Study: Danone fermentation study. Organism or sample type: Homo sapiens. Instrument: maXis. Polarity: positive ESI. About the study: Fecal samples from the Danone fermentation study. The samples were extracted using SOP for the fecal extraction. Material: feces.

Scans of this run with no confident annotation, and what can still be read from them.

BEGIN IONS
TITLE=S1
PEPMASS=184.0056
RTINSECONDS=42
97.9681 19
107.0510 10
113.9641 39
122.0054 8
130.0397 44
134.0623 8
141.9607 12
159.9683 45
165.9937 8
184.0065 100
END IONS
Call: Mass differences fit H2O to 165.9937.

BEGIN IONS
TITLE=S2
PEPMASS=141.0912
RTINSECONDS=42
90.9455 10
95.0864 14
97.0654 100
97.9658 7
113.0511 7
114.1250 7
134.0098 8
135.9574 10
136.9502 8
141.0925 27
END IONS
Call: Mass differences fit CH2O2 to 95.0864. The ion is C8H13O2+. A better scan would help confirm this.

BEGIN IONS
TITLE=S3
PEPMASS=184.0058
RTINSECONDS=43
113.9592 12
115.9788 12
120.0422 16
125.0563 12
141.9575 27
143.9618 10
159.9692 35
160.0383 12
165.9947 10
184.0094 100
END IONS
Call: Mass differences fit H2O to 165.9947, C3H6 to 141.9575.

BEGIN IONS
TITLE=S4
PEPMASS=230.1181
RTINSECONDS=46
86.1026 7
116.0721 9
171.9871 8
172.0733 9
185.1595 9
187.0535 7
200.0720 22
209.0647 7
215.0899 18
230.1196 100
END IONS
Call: No annotation.

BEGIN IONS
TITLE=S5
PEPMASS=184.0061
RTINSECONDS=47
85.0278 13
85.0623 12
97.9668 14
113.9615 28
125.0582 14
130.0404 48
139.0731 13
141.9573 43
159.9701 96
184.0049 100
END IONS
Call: Ion formula probably C7H6NO3S+. This spectrum alone may not be enough to confirm it. Some main peaks are unassigned, so the spectrum may be mixed.

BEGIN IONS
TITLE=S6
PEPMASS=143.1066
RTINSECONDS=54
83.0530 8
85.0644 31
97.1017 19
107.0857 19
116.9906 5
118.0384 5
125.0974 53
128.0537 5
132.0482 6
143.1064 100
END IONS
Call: Mass differences fit 2 H2O to 107.0857, CH2O2 to 97.1017. The ion is C8H15O2+. A better scan would help confirm this.

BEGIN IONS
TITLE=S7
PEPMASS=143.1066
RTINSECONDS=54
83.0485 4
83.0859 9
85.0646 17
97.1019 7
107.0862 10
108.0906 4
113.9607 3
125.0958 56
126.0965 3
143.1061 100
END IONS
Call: Mass differences fit H2O to 125.0958, 2 H2O to 107.0862, CH2O2 to 97.1019, C2H4O2 to 83.0859. Ion C8H15O2+, likely [M+H]+ of C8H14O2; structure open. A better scan would help confirm this.
Structure candidates for C8H14O2 [M+H]+, most likely first: gamma-Octanolactone, CCCCC1CCC(=O)O1 0.09; 3,6-Octanedione, CCC(=O)CCC(=O)CC 0.04; 6-methylheptane-2,5-dione, CC(=O)CCC(=O)C(C)C 0.03; 3-methylheptane-2,6-dione, CC(=O)CCC(C)C(C)=O 0.03; 2,5-Octanedione, CCCC(=O)CCC(C)=O 0.03; not listed 0.78

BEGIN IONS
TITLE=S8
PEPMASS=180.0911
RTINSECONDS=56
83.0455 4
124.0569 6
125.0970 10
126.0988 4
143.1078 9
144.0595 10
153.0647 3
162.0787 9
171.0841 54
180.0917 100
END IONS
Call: No annotation.
